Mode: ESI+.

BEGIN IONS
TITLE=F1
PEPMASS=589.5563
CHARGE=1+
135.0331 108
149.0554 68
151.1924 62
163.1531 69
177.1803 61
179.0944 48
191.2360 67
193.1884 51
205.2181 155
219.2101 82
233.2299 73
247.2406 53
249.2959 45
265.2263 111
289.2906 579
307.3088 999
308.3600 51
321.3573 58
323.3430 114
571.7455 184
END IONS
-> Tentative composition C39H73O3+. Eluted at 71.8 min.

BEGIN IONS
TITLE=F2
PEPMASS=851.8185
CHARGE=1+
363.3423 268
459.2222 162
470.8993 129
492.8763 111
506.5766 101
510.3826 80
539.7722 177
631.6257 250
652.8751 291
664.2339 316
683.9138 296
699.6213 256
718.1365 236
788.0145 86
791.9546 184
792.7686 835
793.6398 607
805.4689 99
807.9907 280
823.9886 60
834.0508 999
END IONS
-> Tentative composition C53H107N2O5+. Another ion of the same compound would help confirm this. Eluted at 72.0 min.

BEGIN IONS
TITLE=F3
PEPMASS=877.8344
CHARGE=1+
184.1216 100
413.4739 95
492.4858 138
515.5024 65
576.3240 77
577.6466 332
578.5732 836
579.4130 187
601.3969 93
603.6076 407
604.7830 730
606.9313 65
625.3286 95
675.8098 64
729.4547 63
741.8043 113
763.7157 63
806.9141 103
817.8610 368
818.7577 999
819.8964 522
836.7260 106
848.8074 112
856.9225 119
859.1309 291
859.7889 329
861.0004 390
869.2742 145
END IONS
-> Tentative composition C55H109N2O5+. Another ion of the same compound would help confirm this. Eluted at 72.1 min.

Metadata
Source: Homo sapiens
Acquired on: LTQ Orbitrap Velos
Run details: time: 0 h; method: lipidomics LC-MS/MS, positive mode, C18 column, LTQ Orbitrap Velos; extract: MPLEx chloroform/methanol, organic phase (lipids); material: cultured lung cells, lipid extract; strain: Calu-3; treatment: mock infection
Data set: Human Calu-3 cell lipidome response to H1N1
